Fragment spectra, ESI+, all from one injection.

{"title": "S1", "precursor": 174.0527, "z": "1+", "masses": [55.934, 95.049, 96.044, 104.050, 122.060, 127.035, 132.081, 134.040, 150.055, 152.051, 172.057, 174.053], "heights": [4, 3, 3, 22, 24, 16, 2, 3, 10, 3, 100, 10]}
Low-mass fragments fit 122.060 C7H8NO+, 104.050 C7H6N+. No formula scored well. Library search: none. Observed at 375 s.

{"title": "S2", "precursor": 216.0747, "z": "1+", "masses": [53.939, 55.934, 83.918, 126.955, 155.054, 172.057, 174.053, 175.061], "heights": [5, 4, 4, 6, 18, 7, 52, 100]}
Ion formula probably C9H9F3N3+. Likely class: Pyridines and derivatives. Estimated probability 0.62. Observed at 375 s.
Chance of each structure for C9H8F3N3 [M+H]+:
- 0.22 1-[6-(trifluoromethyl)-3-pyridinyl]ethylcyanamide, CC(NC#N)c1ccc(C(F)(F)F)nc1
- 0.78 something else

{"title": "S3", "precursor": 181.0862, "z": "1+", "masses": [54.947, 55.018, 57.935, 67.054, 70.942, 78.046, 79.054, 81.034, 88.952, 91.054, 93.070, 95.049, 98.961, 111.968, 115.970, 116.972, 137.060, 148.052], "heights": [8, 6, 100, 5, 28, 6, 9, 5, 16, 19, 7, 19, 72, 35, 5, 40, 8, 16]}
Composition C10H13O3+; not identified further. A better scan would help confirm this. Much of the strong signal is not assigned to this ion. Observed at 375 s.

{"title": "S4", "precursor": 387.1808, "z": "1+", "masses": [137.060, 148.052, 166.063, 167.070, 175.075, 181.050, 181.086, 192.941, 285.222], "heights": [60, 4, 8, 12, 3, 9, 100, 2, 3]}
Ion C22H27O6+, likely [M+H]+ of C22H26O6; structure open. Estimated probability 0.77. Observed at 376 s.

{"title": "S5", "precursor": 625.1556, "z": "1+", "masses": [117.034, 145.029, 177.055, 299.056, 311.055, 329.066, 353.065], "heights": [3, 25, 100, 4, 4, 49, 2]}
Tentatively COc1cc(C=CC(=O)OC2C(c3c(O)cc4oc(-c5ccc(O)c(O)c5)cc(=O)c4c3O)OC(CO)C(O)C2O)ccc1O or a related isomer (C31H28O14, [M+H]+). Likely class: Flavonoids. Estimated probability 0.53. Observed at 376 s.
Chance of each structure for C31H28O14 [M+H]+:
- 0.22 COc1cc(C=CC(=O)OC2C(c3c(O)cc4oc(-c5ccc(O)c(O)c5)cc(=O)c4c3O)OC(CO)C(O)C2O)ccc1O
- 0.04 2''-O-Feruloylorientin, COc1cc(C=CC(=O)OC2C(c3c(O)cc(O)c4c(=O)cc(-c5ccc(O)c(O)c5)oc34)OC(CO)C(O)C2O)ccc1O
- 0.04 COc1cc(C=CC(=O)OCC2OC(c3c(O)cc4oc(-c5ccc(O)c(O)c5)cc(=O)c4c3O)C(O)C(O)C2O)ccc1O
- 0.70 something else

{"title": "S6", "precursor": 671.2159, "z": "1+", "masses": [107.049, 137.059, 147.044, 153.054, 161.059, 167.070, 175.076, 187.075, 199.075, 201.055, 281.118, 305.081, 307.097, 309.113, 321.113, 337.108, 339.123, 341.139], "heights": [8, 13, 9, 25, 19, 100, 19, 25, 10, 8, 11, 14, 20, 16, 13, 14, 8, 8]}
Low-mass fragments fit 167.070 C9H11O3+, 153.054 C8H9O3+, 107.049 C7H7O+. No formula scored well. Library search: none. Observed at 376 s.

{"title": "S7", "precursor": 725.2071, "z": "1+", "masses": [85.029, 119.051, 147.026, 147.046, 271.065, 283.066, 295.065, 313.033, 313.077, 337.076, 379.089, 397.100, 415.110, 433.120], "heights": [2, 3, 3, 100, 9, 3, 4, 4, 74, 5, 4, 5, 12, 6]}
Ion C36H37O16+, likely [M+H]+ of C36H36O16; structure open. Much of the strong signal is not assigned to this ion. Observed at 378 s.

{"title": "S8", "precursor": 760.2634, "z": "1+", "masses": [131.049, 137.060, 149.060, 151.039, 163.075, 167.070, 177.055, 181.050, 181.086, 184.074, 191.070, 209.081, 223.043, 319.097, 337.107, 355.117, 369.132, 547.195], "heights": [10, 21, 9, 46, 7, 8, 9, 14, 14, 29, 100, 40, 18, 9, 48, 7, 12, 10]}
Low-mass fragments fit 167.070 C9H11O3+, 137.060 C8H9O2+. No formula scored well. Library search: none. Observed at 381 s.

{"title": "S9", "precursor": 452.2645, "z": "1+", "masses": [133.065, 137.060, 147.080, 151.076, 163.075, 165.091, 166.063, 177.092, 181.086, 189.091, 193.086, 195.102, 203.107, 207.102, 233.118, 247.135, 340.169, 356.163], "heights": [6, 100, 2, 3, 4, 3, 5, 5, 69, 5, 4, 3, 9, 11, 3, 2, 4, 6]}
Low-mass fragments fit 137.060 C8H9O2+. Candidate ion formulas, none certain: C24H38NO7+ (89% of fragment height). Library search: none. Observed at 392 s.

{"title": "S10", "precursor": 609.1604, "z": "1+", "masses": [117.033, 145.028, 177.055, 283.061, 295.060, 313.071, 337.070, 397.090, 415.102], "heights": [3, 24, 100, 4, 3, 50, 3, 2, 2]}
Tentatively Vitexin 2''-O-(E)-ferulate, COc1cc(C=CC(=O)OC2C(c3c(O)cc4oc(-c5ccc(O)cc5)cc(=O)c4c3O)OC(CO)C(O)C2O)ccc1O or a related isomer (C31H28O13, [M+H]+). Estimated probability 0.53. Observed at 395 s.
Chance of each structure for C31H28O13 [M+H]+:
- 0.26 COc1cc(C=CC(=O)OC2C(c3c(O)cc(O)c4c(=O)cc(-c5ccc(O)cc5)oc34)OC(CO)C(O)C2O)ccc1O
- 0.07 Vitexin 2''-O-(E)-ferulate, COc1cc(C=CC(=O)OC2C(c3c(O)cc4oc(-c5ccc(O)cc5)cc(=O)c4c3O)OC(CO)C(O)C2O)ccc1O
- 0.67 something else

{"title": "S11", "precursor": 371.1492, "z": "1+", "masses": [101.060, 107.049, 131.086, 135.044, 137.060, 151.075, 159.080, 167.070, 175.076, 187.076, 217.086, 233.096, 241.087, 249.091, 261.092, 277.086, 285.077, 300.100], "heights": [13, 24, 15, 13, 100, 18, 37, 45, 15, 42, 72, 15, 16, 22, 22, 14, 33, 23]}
[M+H-H2O]+ of C21H24O7; probably Medioresil, COc1cc(C2OCC3C(c4cc(OC)c(O)c(OC)c4)OCC23)ccc1O or a near isomer. Estimated probability 0.86. Observed at 400 s.
Chance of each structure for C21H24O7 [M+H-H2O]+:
- 0.20 Medioresil, COc1cc(C2OCC3C(c4cc(OC)c(O)c(OC)c4)OCC23)ccc1O
- 0.80 something else

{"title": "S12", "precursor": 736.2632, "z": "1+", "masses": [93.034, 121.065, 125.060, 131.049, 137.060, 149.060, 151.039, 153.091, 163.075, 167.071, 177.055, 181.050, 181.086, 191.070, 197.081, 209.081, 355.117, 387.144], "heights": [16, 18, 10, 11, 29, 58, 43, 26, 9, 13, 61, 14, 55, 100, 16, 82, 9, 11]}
Low-mass fragments fit 153.091 C9H13O2+, 137.060 C8H9O2+, 121.065 C8H9O+. Candidate ion formulas, none certain: C29H47NNaO19+ (100% of fragment height). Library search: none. Observed at 405 s.

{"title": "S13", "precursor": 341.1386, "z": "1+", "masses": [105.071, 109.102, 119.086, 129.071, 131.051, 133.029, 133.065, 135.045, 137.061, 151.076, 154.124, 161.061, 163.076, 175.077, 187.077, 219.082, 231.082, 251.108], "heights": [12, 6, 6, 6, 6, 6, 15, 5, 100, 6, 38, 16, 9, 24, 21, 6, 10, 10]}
Composition C20H21O5+; not identified further. A better scan would help confirm this. Observed at 412 s.

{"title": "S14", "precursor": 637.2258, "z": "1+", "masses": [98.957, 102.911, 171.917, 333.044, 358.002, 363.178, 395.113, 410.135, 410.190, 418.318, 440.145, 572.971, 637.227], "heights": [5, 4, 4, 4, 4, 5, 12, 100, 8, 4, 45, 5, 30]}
Tentatively buddlenol C, COc1cc(C(O)C(CO)Oc2c(OC)cc(C3OCC4C(c5cc(OC)c(O)c(OC)c5)OCC34)cc2OC)ccc1O or a related isomer (C32H38O12, [M+Na]+). Likely class: Furanoid lignans. Estimated probability 0.52. Observed at 413 s.
Chance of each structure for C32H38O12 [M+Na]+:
- 0.22 buddlenol C, COc1cc(C(O)C(CO)Oc2c(OC)cc(C3OCC4C(c5cc(OC)c(O)c(OC)c5)OCC34)cc2OC)ccc1O
- 0.78 something else

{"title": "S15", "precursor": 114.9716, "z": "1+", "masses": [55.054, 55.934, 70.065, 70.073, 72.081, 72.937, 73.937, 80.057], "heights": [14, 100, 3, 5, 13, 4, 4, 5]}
Likely iron adduct ion: FeC2H5NO+. Estimated probability 0.97. Observed at 413 s.

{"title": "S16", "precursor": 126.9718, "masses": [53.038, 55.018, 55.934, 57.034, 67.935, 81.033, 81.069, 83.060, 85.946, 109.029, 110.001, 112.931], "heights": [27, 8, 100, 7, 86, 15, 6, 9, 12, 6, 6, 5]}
Likely iron adduct ion: FeC3H5NO+. Estimated probability 0.97. Observed at 423 s.

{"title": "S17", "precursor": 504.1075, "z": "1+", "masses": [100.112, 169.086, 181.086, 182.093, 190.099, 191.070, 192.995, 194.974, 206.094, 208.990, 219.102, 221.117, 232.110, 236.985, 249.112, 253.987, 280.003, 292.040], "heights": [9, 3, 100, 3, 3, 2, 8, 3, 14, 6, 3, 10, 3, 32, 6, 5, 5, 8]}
Low-mass fragments fit 100.112 C6H14N+. Candidate ion formulas, none certain: C22H22N3O9S+ (100% of fragment height). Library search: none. Observed at 431 s.

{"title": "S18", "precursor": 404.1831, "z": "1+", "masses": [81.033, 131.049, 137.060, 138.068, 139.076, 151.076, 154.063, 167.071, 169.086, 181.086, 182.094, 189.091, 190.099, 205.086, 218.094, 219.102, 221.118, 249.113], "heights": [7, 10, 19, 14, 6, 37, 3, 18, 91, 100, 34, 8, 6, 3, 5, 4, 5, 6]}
Ion formula probably C23H27NNaO4+. This ion alone may not settle the call. Estimated probability 0.73. Observed at 433 s.

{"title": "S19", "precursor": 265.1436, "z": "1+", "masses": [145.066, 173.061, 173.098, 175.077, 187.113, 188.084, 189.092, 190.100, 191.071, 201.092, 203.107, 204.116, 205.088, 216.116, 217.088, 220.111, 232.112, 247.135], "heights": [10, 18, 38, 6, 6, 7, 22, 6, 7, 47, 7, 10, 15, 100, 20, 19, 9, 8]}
Ion formula probably C15H21O4+. This ion alone may not settle the call. Observed at 435 s.

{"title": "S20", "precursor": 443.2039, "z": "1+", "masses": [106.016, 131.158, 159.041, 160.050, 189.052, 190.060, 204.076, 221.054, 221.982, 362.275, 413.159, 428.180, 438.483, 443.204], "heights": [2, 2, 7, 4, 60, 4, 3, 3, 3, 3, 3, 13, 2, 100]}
No formula scored well. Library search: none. Observed at 439 s.

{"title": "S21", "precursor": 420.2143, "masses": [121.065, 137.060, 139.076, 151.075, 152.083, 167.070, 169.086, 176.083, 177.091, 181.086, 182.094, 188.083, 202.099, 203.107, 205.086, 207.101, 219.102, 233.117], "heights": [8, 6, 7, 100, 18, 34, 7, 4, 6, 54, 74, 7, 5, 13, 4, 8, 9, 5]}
Low-mass fragments fit 167.070 C9H11O3+, 151.075 C9H11O2+, 121.065 C8H9O+. Candidate ion formulas, none certain: C19H35NO7P+ (100% of fragment height). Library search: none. Observed at 440 s.

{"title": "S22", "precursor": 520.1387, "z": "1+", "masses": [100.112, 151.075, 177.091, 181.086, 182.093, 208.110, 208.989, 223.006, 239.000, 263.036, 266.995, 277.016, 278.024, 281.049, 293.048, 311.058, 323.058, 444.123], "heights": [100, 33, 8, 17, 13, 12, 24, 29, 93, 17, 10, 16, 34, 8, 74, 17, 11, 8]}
Low-mass fragments fit 100.112 C6H14N+. Candidate ion formulas, none certain: C23H26N3O9S+ (100% of fragment height). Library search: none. Observed at 440 s.

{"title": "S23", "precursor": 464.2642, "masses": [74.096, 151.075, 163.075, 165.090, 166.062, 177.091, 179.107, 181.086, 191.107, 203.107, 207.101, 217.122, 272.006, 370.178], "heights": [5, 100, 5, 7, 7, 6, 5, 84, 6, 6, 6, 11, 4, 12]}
Low-mass fragments fit 151.075 C9H11O2+. Candidate ion formulas, none certain: C25H38NO7+ (86% of fragment height). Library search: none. Observed at 440 s.

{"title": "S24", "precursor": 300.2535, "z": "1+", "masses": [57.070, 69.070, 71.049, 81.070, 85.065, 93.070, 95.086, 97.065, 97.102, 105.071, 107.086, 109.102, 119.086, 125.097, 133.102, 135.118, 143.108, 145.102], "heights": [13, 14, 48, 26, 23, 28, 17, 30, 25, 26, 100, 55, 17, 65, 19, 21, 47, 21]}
Ion C17H34NO3+, likely [M+NH4]+ of C17H30O3; structure open. Estimated probability 0.83. Observed at 441 s.

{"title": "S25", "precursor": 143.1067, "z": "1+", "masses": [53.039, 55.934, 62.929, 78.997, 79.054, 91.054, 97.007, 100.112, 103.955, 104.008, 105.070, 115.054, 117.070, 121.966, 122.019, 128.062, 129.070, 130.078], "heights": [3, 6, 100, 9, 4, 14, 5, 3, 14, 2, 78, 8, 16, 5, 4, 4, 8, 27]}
Ion formula probably C8H15O2+. Much of the strong signal is not assigned to this ion. Observed at 442 s.

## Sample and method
Source: Piper
Mass spectrometer: Orbitrap ID-X
Study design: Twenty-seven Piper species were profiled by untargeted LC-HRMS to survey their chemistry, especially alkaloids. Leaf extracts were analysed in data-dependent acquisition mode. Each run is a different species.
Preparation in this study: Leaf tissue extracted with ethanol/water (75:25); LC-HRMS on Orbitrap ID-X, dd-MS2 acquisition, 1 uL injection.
Extract: ethanol/water 75:25
Method: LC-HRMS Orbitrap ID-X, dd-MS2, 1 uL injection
Material: leaf
Project: Piper Plants LC-HRMS Screening
Accession: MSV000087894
